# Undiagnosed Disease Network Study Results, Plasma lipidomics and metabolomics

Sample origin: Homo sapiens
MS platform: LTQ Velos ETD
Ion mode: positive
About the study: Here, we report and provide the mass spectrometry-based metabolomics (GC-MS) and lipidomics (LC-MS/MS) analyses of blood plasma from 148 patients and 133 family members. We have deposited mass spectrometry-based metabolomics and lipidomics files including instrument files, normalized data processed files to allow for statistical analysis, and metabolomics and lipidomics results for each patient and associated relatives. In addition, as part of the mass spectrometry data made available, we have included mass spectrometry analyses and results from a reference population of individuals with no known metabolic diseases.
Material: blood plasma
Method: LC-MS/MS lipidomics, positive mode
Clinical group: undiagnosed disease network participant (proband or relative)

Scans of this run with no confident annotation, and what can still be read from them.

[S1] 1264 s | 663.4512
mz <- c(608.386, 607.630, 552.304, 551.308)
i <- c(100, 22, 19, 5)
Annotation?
The ion is C42H64O4P+. This scan alone may not settle the call. Much of the strong signal is not assigned to this ion.

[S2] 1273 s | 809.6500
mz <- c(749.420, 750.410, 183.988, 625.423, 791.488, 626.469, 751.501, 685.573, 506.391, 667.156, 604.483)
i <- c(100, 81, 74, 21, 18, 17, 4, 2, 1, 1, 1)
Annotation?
Best ion formula, uncertain: C47H90N2O6P+. This scan alone may not settle the call. Much of the strong signal is not assigned to this ion.

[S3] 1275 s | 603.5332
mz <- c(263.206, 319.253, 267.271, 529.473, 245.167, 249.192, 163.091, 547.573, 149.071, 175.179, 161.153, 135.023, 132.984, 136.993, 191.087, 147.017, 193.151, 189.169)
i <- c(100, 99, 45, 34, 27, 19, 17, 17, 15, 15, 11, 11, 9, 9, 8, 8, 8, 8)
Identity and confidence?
Best ion formula, uncertain: C39H71O4+. This scan alone may not settle the call. Much of the strong signal is not assigned to this ion.

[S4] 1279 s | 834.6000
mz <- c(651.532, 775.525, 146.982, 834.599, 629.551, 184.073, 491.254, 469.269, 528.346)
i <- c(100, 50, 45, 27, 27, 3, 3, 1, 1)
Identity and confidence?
Best ion formula, uncertain: C46H86NNaO8P+. Class: Glycerophospholipids. Confidence 0.59.
Annotated peaks: 146.982 C2H5NaO4P+; 629.551 C41H73O4+; 775.525 C43H77NaO8P+ (C3H9N lost); 834.599 C46H86NNaO8P+ (precursor)

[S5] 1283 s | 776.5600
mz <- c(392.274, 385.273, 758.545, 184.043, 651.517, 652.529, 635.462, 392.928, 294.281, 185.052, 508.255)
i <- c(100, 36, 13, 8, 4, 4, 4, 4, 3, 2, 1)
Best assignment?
Best ion formula, uncertain: C45H79NO7P+.

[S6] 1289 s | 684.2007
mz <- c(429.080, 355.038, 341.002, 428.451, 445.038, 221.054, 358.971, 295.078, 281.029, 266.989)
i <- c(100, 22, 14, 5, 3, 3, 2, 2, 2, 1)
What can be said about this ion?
Likely siloxane background ion. This scan alone may not settle the call. Confidence 0.93.

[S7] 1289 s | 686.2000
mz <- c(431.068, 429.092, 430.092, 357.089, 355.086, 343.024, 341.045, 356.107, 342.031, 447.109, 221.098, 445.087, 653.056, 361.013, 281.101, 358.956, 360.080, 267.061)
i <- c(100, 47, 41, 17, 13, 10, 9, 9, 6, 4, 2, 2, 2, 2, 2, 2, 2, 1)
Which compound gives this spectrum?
Likely siloxane background ion. This scan alone may not settle the call. Confidence 0.93.

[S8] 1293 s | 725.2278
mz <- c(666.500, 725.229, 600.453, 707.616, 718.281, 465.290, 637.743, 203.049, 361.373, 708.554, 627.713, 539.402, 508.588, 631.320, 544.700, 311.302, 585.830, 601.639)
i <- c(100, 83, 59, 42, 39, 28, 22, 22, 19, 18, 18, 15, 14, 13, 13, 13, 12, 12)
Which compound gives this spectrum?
Best ion formula, uncertain: C33H41O18+. This scan alone may not settle the call. Much of the strong signal is not assigned to this ion.

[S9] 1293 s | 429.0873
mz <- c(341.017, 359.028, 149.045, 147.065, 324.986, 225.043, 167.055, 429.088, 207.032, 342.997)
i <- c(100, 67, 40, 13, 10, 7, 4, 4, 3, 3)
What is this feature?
Likely siloxane background ion. Confidence 0.95.

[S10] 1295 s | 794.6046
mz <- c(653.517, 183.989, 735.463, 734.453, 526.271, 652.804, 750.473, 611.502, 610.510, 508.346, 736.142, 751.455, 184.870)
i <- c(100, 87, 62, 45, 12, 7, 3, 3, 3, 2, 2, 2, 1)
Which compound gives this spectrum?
Best ion formula, uncertain: C46H85NO7P+. This scan alone may not settle the call.

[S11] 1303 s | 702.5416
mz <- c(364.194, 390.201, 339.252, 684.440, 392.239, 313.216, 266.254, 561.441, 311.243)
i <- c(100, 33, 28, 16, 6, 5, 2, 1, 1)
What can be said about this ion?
Best ion formula, uncertain: C39H77NO7P+. This scan alone may not settle the call.

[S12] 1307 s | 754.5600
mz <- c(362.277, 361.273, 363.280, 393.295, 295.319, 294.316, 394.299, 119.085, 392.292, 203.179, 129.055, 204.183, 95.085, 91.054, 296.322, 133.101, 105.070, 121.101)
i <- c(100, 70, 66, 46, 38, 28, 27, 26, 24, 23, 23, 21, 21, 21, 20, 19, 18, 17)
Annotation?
Fragments with one fitting formula: 133.101 C10H13+, 129.055 C6H9O3+, 121.101 C9H13+, 119.085 C9H11+, 105.070 C8H9+, 95.085 C7H11+, 91.054 C7H7+. Possible markers: 91.054 (benzyl or tropylium).

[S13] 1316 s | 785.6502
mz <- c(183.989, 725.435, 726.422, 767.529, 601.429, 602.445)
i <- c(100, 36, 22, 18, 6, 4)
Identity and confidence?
The ion is C45H90N2O6P+. This scan alone may not settle the call.

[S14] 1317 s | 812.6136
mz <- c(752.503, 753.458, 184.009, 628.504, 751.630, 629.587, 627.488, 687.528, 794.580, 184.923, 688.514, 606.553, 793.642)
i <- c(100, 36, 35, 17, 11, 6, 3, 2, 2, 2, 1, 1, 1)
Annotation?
Best ion formula, uncertain: C46H87NO8P+. Much of the strong signal is not assigned to this ion.

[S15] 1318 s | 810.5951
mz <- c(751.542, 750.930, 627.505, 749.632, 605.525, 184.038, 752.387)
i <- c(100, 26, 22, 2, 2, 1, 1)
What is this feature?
Best ion formula, uncertain: C44H86NNaO8P+. This scan alone may not settle the call.
